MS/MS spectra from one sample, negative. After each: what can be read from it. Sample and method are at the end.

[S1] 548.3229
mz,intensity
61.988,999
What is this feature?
Tentative composition C30H46NO8-. Confidence 0.71. Collision energy 27.5.

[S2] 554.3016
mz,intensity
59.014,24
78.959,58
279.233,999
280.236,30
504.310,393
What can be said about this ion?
Likely the lipid LPC 18:2 (C26H50NO7P, [M+Cl]-). Confidence 0.71. Collision energy 27.5.
Peak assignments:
- 279.233 C18H31O2-

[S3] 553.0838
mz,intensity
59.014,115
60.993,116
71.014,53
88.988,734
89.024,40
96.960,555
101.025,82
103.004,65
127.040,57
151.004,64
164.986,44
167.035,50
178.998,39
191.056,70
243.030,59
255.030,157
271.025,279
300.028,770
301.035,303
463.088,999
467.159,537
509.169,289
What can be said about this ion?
Tentative composition C23H21O16-. Confidence 0.73. Collision energy 27.5.
Peak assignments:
- 59.014 C2H3O2-
- 60.993 CHO3-
- 71.014 C3H3O2-
- 88.988 C2HO4-
- 89.024 C3H5O3-
- 101.025 C4H5O3-
- 103.004 C3H3O4-
- 127.040 C6H7O3-
- 167.035 C8H7O4-
- 191.056 C7H11O6-
- 243.030 C13H7O5-
- 300.028 C15H8O7-•
- 301.035 C15H9O7-
- 463.088 C21H19O12- (loss of C2H2O4)

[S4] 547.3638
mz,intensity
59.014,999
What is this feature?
Tentative composition C32H51O7-. Confidence 0.72. Collision energy 27.5.
Peak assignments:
- 59.014 C2H3O2-

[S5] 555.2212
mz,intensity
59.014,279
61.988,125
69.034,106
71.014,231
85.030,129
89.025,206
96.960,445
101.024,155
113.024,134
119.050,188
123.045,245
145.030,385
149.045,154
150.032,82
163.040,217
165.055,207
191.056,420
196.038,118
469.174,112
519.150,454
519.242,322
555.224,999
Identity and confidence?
Fragments with one fitting formula: 123.045 C7H7O2-, 113.024 C5H5O3-, 101.024 C4H5O3-, 89.025 C3H5O3-, 85.030 C4H5O2-, 71.014 C3H3O2-, 69.034 C4H5O-, 59.014 C2H3O2-. Often a marker: 113.024 (hexuronic acid or hexose fragment), 89.025 (lactate); isomers are possible. Formula: undetermined. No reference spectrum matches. Collision energy 27.5.

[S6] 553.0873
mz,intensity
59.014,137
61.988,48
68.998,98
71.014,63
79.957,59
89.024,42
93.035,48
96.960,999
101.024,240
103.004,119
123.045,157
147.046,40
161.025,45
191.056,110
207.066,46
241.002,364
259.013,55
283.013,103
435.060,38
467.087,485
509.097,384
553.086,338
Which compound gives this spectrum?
Tentative composition C20H25O16S-. Confidence 0.69. Collision energy 27.5.
Peak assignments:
- 59.014 C2H3O2-
- 68.998 C3HO2-
- 71.014 C3H3O2-
- 89.024 C3H5O3-
- 93.035 C6H5O-
- 96.960 HO4S-
- 101.024 C4H5O3-
- 103.004 C3H3O4-
- 123.045 C7H7O2-
- 147.046 C9H7O2-
- 161.025 C9H5O3-
- 191.056 C7H11O6-
- 207.066 C11H11O4-
- 241.002 C6H9O8S-
- 259.013 C6H11O9S-
- 283.013 C8H11O9S-
- 467.087 C17H23O13S- (loss of C3H2O3)
- 509.097 C19H25O14S- (loss of CO2)
- 553.086 precursor

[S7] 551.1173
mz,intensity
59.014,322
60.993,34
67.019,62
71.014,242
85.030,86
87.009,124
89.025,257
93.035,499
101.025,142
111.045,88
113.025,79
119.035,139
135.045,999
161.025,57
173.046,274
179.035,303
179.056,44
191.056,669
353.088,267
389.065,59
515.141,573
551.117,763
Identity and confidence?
Tentatively O=C(C=Cc1ccc(OC2OC(CO)C(O)C(O)C2O)c(O)c1)OC1CC(O)(C(=O)O)CC(O)C1O or a related isomer (C22H28O14, [M+Cl]-). Confidence 0.51. Collision energy 27.5.
Structure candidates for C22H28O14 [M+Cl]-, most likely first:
- O=C(C=Cc1ccc(OC2OC(CO)C(O)C(O)C2O)c(O)c1)OC1CC(O)(C(=O)O)CC(O)C1O, p=0.12
- something else, p=0.88
Peak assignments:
- 59.014 C2H3O2-
- 67.019 C4H3O-
- 71.014 C3H3O2-
- 85.030 C4H5O2-
- 87.009 C3H3O3-
- 89.025 C3H5O3-
- 93.035 C6H5O-
- 101.025 C4H5O3-
- 111.045 C6H7O2-
- 113.025 C5H5O3-
- 119.035 C4H7O4-
- 135.045 C8H7O2-
- 161.025 C9H5O3-
- 173.046 C7H9O5-
- 179.035 C9H7O4-
- 179.056 C6H11O6-
- 191.056 C7H11O6-
- 353.088 C16H17O9-
- 389.065 C16H18ClO9-
- 515.141 C22H27O14- (loss of HCl)
- 551.117 precursor

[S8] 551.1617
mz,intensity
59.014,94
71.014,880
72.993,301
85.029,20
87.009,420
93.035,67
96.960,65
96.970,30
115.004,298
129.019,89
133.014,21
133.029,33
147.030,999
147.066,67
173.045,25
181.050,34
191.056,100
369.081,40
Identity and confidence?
Tentative composition C22H31O16-. Confidence 0.81. Collision energy 27.5.
Peak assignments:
- 59.014 C2H3O2-
- 71.014 C3H3O2-
- 72.993 C2HO3-
- 87.009 C3H3O3-
- 93.035 C6H5O-
- 115.004 C4H3O4-
- 129.019 C5H5O4-
- 147.030 C5H7O5-
- 147.066 C6H11O4-
- 191.056 C7H11O6-

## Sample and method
Study organism: Gardenia jasminoides
Acquired on: Q Exactive
Data set: Reference metabolome of Gardenia jasminoides, several tissues, redundant spectra removed
